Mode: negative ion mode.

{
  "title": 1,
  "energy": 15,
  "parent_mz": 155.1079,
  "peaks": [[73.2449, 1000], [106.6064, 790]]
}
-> Composition C9H15O2-; not identified further. May be an in-source fragment. Much of the strong signal is not assigned to this ion. Retention time: 5.5 min.

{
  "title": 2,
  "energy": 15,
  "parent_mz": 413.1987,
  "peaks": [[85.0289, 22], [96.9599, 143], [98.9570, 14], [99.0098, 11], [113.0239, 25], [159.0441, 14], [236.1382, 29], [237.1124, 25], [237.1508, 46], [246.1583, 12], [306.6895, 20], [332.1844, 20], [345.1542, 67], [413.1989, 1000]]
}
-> Best ion formula, uncertain: C21H31O8-. The selected precursor is its M+2 isotope peak. Retention time: 6.2 min.

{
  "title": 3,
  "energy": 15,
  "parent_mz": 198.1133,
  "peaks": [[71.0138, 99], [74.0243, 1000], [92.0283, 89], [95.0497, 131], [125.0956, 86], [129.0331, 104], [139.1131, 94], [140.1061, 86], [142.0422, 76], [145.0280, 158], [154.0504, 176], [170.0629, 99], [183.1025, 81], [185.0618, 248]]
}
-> Best ion formula, uncertain: C10H16NO3-. Retention time: 6.0 min.
Peak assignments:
- 154.0504: C7H8NO3- loss of C3H8
- 139.1131: C9H15O- loss of CHNO2
- 95.0497: C6H7O-
- 74.0243: C2H4NO2-
- 71.0138: C3H3O2-

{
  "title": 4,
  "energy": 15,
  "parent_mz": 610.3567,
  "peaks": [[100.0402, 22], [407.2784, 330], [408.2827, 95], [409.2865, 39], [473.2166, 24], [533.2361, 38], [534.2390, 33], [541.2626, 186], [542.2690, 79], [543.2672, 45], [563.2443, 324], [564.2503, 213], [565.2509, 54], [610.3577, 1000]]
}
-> Best ion formula, uncertain: C32H52NO10-. A better scan would help confirm this. Retention time: 6.0 min.

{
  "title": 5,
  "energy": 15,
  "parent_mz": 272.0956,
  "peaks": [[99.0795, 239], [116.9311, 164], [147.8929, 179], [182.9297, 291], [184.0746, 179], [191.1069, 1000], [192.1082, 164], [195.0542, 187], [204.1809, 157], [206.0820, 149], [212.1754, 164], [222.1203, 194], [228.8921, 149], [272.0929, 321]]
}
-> C12H18NO4S-; most likely C12H19NO4S as [M-H]-. No structure assigned. A better scan would help confirm this. Retention time: 5.6 min.
Peak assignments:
- 206.0820: C11H12NO3- loss of CH6OS
- 191.1069: C12H15O2- loss of H3NO2S

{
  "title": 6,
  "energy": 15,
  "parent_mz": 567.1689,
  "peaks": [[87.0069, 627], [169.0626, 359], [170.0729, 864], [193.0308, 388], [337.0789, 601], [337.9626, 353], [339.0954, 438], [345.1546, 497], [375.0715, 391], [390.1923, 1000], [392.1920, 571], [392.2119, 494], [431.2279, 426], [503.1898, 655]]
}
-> C24H30F3O12-; most likely C22H30O10 as [M+CF3COO]-. No structure assigned. Another ion of the same compound would help confirm this. Retention time: 6.2 min.
Peak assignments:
- 87.0069: CH2F3O-

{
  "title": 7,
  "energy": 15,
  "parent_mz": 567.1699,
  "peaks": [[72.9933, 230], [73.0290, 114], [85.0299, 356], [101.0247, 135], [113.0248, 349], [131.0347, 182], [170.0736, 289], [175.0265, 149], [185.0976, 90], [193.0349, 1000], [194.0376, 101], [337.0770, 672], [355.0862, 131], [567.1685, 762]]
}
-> C26H31O14-; most likely C26H32O14 as [M-H]-. No structure assigned. Retention time: 5.6 min.
Peak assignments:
- 567.1685: precursor
- 355.0862: C12H19O12-
- 337.0770: C12H17O11-
- 193.0349: C6H9O7-
- 185.0976: C13H13O-
- 175.0265: C6H7O6-
- 131.0347: C5H7O4-
- 113.0248: C5H5O3-
- 101.0247: C4H5O3-
- 85.0299: C4H5O2-
- 73.0290: C3H5O2-
- 72.9933: C2HO3-

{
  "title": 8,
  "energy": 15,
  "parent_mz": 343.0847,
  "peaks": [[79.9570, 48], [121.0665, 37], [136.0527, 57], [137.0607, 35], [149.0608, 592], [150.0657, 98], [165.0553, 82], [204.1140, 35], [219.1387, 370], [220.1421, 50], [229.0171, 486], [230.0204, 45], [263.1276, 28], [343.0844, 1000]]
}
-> [M-H]- of C15H20O7S; best candidate, uncertain: gamma-CEHC sulfate, Cc1c(OS(=O)(=O)O)cc2c(c1C)OC(C)(CCC(=O)O)CC2. Retention time: 6.1 min.
Possible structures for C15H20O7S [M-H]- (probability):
- 53% gamma-CEHC sulfate, Cc1c(OS(=O)(=O)O)cc2c(c1C)OC(C)(CCC(=O)O)CC2
- 47% not listed
Peak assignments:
- 343.0844: precursor
- 263.1276: C15H19O4- loss of SO3
- 229.0171: C9H9O5S-
- 219.1387: C14H19O2-
- 165.0553: C9H9O3-
- 149.0608: C9H9O2-
- 137.0607: C8H9O2-
- 121.0665: C8H9O-

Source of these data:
Mass spectrometer: Waters SYNAPT G2-S
